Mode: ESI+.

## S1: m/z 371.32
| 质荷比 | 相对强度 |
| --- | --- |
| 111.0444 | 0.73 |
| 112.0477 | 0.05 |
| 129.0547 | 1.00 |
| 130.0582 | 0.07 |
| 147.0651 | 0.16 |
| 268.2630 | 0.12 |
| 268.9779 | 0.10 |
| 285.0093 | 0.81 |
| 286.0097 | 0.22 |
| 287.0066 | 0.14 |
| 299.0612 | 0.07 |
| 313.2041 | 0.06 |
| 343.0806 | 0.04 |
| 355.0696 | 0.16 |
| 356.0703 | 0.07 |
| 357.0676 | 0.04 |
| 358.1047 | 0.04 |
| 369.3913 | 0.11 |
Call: Reads as siloxane background ion. This scan alone may not settle the call. Retention 51.4 min.

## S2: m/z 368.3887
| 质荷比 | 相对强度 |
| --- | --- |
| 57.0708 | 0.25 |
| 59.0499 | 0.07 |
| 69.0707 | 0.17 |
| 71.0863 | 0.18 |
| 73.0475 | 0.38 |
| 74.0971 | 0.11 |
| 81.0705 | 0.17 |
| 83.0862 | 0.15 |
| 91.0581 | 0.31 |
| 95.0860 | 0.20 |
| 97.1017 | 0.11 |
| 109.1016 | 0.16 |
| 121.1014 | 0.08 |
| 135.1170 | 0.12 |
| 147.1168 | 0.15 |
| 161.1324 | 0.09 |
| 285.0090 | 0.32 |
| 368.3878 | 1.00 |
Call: Low-mass fragments fit 135.1170 C10H15+, 121.1014 C9H13+, 109.1016 C8H13+, 97.1017 C7H13+, 95.0860 C7H11+, 83.0862 C6H11+, 81.0705 C6H9+, 74.0971 C4H12N+, 71.0863 C5H11+, 69.0707 C5H9+, 59.0499 C3H7O+. No confident formula. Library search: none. Retention 51.3 min.

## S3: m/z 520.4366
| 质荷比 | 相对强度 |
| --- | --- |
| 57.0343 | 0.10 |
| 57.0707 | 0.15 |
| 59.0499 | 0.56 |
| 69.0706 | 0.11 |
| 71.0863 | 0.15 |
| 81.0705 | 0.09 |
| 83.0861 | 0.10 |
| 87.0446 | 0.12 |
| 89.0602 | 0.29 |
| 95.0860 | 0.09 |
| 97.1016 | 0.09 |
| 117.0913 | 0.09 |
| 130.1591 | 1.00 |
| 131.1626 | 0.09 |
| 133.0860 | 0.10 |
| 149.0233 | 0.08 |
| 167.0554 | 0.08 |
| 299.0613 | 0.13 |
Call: Low-mass fragments fit 130.1591 C8H20N+, 117.0913 C6H13O2+, 97.1016 C7H13+, 95.0860 C7H11+, 89.0602 C4H9O2+, 87.0446 C4H7O2+, 83.0861 C6H11+, 81.0705 C6H9+, 71.0863 C5H11+, 69.0706 C5H9+, 59.0499 C3H7O+, 57.0707 C4H9+, 57.0343 C3H5O+. Commonly read as 89.0602 (polyethylene glycol unit), though other structures fit. No confident formula. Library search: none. Retention 51.3 min.

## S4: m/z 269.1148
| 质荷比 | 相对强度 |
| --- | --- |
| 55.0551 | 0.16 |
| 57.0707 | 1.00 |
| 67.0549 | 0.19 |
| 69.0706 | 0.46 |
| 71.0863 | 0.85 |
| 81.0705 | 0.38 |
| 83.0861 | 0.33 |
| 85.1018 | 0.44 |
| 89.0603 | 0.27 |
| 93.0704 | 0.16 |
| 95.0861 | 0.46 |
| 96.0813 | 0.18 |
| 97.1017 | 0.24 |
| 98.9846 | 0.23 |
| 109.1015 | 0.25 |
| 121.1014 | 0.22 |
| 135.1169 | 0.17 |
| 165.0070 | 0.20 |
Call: Low-mass fragments fit 135.1169 C10H15+, 121.1014 C9H13+, 109.1015 C8H13+, 97.1017 C7H13+, 96.0813 C6H10N+, 95.0861 C7H11+, 93.0704 C7H9+, 89.0603 C4H9O2+, 85.1018 C6H13+, 83.0861 C6H11+, 81.0705 C6H9+, 71.0863 C5H11+, 69.0706 C5H9+, 67.0549 C5H7+, 57.0707 C4H9+. Commonly read as 89.0603 (polyethylene glycol unit), though other structures fit. No confident formula. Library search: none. Retention 51.4 min.

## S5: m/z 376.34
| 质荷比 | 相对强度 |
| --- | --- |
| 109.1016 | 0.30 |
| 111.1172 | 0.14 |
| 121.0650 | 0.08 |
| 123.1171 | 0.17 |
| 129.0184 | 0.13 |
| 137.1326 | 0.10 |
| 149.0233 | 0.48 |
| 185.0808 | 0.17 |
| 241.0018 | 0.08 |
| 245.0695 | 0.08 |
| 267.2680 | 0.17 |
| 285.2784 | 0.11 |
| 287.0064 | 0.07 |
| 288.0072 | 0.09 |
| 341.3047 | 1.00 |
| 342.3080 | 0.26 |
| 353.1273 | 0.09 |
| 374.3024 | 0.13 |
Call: Low-mass fragments fit 137.1326 C10H17+, 123.1171 C9H15+, 121.0650 C8H9O+, 111.1172 C8H15+, 109.1016 C8H13+. No confident formula. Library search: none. Retention 51.4 min.

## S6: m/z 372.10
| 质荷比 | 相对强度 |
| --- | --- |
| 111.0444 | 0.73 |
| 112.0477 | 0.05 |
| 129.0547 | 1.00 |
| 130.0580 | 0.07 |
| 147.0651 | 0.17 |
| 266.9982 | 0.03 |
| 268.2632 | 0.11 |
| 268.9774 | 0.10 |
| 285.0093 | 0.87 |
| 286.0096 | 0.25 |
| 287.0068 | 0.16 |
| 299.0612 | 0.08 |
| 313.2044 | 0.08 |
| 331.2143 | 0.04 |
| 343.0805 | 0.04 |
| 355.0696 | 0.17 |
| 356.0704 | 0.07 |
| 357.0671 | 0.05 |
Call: Low-mass fragments fit 111.0444 C6H7O2+. No confident formula. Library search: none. Retention 51.3 min.

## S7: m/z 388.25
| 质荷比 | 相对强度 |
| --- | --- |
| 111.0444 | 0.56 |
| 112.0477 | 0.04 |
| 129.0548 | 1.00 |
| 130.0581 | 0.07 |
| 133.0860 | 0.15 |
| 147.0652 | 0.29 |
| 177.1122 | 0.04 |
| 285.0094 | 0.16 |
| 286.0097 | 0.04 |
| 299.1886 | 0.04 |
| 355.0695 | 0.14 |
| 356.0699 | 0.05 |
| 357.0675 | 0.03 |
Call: Low-mass fragments fit 129.0548 C6H9O3+, 111.0444 C6H7O2+. No confident formula. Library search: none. Retention 51.4 min.

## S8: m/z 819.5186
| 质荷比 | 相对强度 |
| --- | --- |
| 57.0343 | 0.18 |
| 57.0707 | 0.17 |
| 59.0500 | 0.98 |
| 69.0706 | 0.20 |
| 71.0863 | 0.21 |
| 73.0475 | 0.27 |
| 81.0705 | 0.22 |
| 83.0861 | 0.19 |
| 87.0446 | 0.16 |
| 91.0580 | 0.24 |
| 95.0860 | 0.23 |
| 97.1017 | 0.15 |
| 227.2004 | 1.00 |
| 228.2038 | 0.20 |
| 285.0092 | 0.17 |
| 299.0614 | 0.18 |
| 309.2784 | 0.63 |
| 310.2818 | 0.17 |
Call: Low-mass fragments fit 97.1017 C7H13+, 95.0860 C7H11+, 87.0446 C4H7O2+, 83.0861 C6H11+, 81.0705 C6H9+, 71.0863 C5H11+, 69.0706 C5H9+, 59.0500 C3H7O+, 57.0707 C4H9+, 57.0343 C3H5O+. No confident formula. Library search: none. Retention 51.2 min.

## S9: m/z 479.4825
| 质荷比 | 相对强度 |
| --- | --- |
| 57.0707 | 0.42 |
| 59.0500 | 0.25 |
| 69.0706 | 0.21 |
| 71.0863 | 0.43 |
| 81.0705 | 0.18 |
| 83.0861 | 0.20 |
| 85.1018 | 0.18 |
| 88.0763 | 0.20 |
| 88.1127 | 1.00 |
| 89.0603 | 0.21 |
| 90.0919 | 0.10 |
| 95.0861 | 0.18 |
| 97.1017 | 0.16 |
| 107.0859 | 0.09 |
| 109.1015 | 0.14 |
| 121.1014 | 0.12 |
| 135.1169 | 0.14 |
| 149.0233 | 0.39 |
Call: Low-mass fragments fit 135.1169 C10H15+, 121.1014 C9H13+, 109.1015 C8H13+, 107.0859 C8H11+, 97.1017 C7H13+, 95.0861 C7H11+, 90.0919 C4H12NO+, 89.0603 C4H9O2+, 88.1127 C5H14N+, 88.0763 C4H10NO+, 85.1018 C6H13+, 83.0861 C6H11+, 81.0705 C6H9+, 71.0863 C5H11+, 69.0706 C5H9+, 59.0500 C3H7O+, 57.0707 C4H9+. Commonly read as 89.0603 (polyethylene glycol unit), though other structures fit. No confident formula. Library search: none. Retention 51.3 min.

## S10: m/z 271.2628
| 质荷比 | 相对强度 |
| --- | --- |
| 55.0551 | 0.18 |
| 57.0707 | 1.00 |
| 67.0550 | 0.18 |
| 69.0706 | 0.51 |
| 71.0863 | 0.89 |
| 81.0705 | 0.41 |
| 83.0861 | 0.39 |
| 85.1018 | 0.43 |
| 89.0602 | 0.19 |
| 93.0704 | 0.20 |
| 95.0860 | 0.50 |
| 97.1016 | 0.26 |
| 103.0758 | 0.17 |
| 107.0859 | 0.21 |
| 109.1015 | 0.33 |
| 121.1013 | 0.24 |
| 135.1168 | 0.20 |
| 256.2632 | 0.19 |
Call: Low-mass fragments fit 103.0758 C5H11O2+, 97.1016 C7H13+, 89.0602 C4H9O2+, 85.1018 C6H13+, 83.0861 C6H11+, 71.0863 C5H11+, 69.0706 C5H9+, 67.0550 C5H7+, 57.0707 C4H9+, 55.0551 C4H7+. Commonly read as 89.0602 (polyethylene glycol unit), though other structures fit. No confident formula. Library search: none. Retention 51.4 min.

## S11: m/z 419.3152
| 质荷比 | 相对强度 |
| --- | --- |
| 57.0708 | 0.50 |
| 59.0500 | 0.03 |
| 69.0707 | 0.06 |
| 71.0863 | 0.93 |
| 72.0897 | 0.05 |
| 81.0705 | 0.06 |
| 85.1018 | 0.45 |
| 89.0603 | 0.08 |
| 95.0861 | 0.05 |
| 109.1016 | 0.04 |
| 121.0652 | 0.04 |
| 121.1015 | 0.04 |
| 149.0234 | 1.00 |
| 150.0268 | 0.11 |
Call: Low-mass fragments fit 95.0861 C7H11+, 89.0603 C4H9O2+, 85.1018 C6H13+, 81.0705 C6H9+, 71.0863 C5H11+, 69.0707 C5H9+. No confident formula. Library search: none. Retention 51.4 min.

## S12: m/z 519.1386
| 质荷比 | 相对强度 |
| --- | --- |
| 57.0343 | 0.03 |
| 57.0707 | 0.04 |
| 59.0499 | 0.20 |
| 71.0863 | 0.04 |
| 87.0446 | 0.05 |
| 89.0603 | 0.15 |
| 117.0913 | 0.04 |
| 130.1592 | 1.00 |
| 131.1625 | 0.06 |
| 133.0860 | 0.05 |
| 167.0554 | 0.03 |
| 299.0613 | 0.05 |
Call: Reads as siloxane background ion. This scan alone may not settle the call. Retention 51.3 min.

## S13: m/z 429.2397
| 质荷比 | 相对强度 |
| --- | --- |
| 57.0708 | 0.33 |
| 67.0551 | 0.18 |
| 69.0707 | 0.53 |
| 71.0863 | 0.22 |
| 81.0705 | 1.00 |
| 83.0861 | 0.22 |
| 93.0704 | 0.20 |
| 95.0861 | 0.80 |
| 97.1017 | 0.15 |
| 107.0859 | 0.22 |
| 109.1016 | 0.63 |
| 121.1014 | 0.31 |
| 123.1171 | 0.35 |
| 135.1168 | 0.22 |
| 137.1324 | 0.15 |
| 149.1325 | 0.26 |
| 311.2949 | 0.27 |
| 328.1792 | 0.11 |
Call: Low-mass fragments fit 149.1325 C11H17+, 137.1324 C10H17+, 135.1168 C10H15+, 123.1171 C9H15+, 121.1014 C9H13+, 109.1016 C8H13+, 107.0859 C8H11+, 97.1017 C7H13+, 95.0861 C7H11+, 93.0704 C7H9+, 83.0861 C6H11+, 81.0705 C6H9+, 71.0863 C5H11+, 69.0707 C5H9+, 67.0551 C5H7+. No confident formula. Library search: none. Retention 51.4 min.

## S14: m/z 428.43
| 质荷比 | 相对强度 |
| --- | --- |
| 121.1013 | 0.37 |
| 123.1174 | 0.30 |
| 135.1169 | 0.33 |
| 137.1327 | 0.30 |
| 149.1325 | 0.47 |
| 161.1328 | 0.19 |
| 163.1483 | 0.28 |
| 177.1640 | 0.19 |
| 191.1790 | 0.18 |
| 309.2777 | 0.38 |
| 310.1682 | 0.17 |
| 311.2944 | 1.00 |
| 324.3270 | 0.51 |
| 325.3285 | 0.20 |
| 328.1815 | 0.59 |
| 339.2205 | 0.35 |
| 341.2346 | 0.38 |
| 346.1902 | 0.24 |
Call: Low-mass fragments fit 163.1483 C12H19+, 161.1328 C12H17+, 149.1325 C11H17+, 137.1327 C10H17+, 135.1169 C10H15+, 123.1174 C9H15+, 121.1013 C9H13+. No confident formula. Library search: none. Retention 51.2 min.

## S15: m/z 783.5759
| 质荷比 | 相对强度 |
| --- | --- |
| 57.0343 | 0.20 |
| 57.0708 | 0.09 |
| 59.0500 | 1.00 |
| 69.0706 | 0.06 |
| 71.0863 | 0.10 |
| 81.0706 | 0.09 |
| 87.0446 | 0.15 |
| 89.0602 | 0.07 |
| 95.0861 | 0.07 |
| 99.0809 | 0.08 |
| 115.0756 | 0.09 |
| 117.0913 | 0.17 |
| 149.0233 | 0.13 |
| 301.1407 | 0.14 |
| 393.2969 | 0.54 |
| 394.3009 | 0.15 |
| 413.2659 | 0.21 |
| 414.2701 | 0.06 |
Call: Low-mass fragments fit 117.0913 C6H13O2+, 115.0756 C6H11O2+, 99.0809 C6H11O+, 95.0861 C7H11+, 89.0602 C4H9O2+, 87.0446 C4H7O2+, 81.0706 C6H9+, 71.0863 C5H11+, 69.0706 C5H9+, 59.0500 C3H7O+, 57.0343 C3H5O+. No confident formula. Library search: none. Retention 51.2 min.

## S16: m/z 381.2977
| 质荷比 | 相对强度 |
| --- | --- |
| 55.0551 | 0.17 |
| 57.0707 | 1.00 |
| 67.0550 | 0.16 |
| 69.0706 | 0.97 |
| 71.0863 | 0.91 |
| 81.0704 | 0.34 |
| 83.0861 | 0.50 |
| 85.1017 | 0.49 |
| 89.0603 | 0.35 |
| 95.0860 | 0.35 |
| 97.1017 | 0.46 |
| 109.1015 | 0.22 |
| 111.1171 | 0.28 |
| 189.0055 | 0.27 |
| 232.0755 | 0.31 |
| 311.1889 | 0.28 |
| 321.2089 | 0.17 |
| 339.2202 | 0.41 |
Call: Low-mass fragments fit 111.1171 C8H15+, 109.1015 C8H13+, 97.1017 C7H13+, 95.0860 C7H11+, 89.0603 C4H9O2+, 85.1017 C6H13+, 83.0861 C6H11+, 81.0704 C6H9+, 71.0863 C5H11+, 69.0706 C5H9+, 67.0550 C5H7+, 57.0707 C4H9+, 55.0551 C4H7+. Commonly read as 89.0603 (polyethylene glycol unit), though other structures fit. No confident formula. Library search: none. Retention 51.3 min.

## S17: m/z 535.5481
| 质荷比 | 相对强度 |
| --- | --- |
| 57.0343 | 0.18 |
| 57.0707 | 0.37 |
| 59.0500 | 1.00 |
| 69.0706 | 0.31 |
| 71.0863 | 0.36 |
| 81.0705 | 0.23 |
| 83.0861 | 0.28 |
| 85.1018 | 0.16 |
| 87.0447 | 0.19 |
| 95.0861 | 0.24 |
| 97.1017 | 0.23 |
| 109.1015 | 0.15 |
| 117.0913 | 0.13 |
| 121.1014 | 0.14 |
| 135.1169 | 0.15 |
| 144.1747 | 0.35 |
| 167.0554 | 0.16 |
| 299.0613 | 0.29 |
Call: Low-mass fragments fit 144.1747 C9H22N+, 135.1169 C10H15+, 121.1014 C9H13+, 117.0913 C6H13O2+, 109.1015 C8H13+, 97.1017 C7H13+, 95.0861 C7H11+, 87.0447 C4H7O2+, 85.1018 C6H13+, 83.0861 C6H11+, 81.0705 C6H9+, 71.0863 C5H11+, 69.0706 C5H9+, 59.0500 C3H7O+, 57.0707 C4H9+, 57.0343 C3H5O+. No confident formula. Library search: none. Retention 51.2 min.

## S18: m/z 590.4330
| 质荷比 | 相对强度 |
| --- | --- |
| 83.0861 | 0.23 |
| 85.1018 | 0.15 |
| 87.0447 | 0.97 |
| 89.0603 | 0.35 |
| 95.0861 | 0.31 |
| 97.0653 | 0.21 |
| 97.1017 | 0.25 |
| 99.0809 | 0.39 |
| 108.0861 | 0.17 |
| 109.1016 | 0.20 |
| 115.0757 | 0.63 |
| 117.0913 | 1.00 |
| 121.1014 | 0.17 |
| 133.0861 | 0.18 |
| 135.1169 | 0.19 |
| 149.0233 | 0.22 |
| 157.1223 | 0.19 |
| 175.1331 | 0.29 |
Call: Low-mass fragments fit 135.1169 C10H15+, 121.1014 C9H13+, 117.0913 C6H13O2+, 115.0757 C6H11O2+, 109.1016 C8H13+, 99.0809 C6H11O+, 97.1017 C7H13+, 97.0653 C6H9O+, 95.0861 C7H11+, 89.0603 C4H9O2+, 87.0447 C4H7O2+, 85.1018 C6H13+, 83.0861 C6H11+. Commonly read as 89.0603 (polyethylene glycol unit), though other structures fit. No confident formula. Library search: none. Retention 51.2 min.

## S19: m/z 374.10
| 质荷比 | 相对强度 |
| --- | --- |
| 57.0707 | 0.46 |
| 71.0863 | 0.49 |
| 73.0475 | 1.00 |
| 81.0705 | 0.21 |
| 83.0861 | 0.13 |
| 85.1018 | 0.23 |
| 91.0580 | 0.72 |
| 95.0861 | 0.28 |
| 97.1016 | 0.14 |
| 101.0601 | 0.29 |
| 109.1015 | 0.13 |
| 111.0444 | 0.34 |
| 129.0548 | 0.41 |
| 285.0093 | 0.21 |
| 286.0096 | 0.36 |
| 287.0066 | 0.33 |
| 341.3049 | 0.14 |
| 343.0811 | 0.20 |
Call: Low-mass fragments fit 129.0548 C6H9O3+, 111.0444 C6H7O2+, 109.1015 C8H13+, 101.0601 C5H9O2+, 97.1016 C7H13+, 95.0861 C7H11+, 85.1018 C6H13+, 83.0861 C6H11+, 81.0705 C6H9+, 71.0863 C5H11+, 57.0707 C4H9+. No confident formula. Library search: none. Retention 51.3 min.

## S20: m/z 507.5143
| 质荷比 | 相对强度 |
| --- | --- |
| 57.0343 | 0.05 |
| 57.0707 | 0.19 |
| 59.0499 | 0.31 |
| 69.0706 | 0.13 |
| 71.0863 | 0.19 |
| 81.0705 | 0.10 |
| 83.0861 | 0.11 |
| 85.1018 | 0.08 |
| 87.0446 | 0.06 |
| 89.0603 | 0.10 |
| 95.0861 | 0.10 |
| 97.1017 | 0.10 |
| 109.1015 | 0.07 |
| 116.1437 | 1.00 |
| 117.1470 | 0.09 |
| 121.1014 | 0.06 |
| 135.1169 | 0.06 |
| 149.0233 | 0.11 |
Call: Low-mass fragments fit 135.1169 C10H15+, 121.1014 C9H13+, 116.1437 C7H18N+, 109.1015 C8H13+, 97.1017 C7H13+, 95.0861 C7H11+, 89.0603 C4H9O2+, 87.0446 C4H7O2+, 85.1018 C6H13+, 83.0861 C6H11+, 81.0705 C6H9+, 71.0863 C5H11+, 69.0706 C5H9+, 59.0499 C3H7O+, 57.0707 C4H9+, 57.0343 C3H5O+. No confident formula. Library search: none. Retention 51.2 min.

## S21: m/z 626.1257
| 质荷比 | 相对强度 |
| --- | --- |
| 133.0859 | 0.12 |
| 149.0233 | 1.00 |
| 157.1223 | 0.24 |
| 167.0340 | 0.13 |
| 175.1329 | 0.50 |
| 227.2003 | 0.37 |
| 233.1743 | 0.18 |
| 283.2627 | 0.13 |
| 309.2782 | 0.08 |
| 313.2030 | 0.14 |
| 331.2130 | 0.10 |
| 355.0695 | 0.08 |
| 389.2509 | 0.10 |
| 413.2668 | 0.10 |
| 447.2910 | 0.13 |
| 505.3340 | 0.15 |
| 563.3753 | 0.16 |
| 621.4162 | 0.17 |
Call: Reads as siloxane background ion. This scan alone may not settle the call. Retention 51.3 min.

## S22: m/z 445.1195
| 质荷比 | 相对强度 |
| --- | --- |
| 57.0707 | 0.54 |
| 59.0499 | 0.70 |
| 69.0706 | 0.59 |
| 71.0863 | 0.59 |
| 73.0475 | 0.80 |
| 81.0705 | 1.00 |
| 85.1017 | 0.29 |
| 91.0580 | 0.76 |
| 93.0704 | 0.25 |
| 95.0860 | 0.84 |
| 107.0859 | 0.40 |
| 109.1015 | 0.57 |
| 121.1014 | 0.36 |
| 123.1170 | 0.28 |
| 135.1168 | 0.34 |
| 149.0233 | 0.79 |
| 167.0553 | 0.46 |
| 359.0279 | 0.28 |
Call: Reads as siloxane background ion. This scan alone may not settle the call. Retention 51.3 min.

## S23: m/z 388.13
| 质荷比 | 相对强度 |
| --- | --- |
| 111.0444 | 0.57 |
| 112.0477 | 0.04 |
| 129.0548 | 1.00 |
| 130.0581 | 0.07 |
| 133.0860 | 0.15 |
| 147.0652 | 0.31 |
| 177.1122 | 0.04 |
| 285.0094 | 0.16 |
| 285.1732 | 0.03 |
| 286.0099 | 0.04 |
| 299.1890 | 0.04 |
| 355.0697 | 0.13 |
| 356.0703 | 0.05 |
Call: Low-mass fragments fit 129.0548 C6H9O3+, 111.0444 C6H7O2+. No confident formula. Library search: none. Retention 51.4 min.

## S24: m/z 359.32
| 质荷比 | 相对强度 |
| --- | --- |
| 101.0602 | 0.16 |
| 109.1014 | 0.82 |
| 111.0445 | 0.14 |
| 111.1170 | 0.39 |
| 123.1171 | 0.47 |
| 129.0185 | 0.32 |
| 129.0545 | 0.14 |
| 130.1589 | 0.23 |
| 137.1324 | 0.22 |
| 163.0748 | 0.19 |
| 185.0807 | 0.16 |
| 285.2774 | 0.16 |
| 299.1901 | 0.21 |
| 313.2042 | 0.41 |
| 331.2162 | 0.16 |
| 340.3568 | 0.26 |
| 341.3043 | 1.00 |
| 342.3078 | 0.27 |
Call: Low-mass fragments fit 123.1171 C9H15+, 111.1170 C8H15+, 111.0445 C6H7O2+, 109.1014 C8H13+, 101.0602 C5H9O2+. No confident formula. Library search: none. Retention 51.3 min.

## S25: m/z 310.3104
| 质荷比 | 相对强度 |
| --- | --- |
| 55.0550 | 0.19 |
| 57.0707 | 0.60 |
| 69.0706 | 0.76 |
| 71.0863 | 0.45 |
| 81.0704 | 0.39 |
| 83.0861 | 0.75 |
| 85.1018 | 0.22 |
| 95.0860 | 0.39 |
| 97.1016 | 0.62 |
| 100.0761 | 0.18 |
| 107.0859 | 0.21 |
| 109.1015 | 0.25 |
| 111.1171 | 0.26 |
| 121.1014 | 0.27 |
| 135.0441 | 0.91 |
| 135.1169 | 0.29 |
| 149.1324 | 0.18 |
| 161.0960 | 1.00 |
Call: Low-mass fragments fit 111.1171 C8H15+, 109.1015 C8H13+, 107.0859 C8H11+, 100.0761 C5H10NO+, 97.1016 C7H13+, 95.0860 C7H11+, 85.1018 C6H13+, 83.0861 C6H11+, 81.0704 C6H9+, 71.0863 C5H11+, 69.0706 C5H9+, 57.0707 C4H9+, 55.0550 C4H7+. No confident formula. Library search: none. Retention 51.4 min.

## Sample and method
Source: Theonella swinhoei
Instrument: Q Exactive
Preparation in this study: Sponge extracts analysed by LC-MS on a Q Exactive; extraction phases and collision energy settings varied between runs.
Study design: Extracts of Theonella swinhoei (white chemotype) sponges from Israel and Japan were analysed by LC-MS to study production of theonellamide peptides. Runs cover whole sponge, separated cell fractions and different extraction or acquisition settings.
Title: Theonella swinhoei (white chemotype)
Accession: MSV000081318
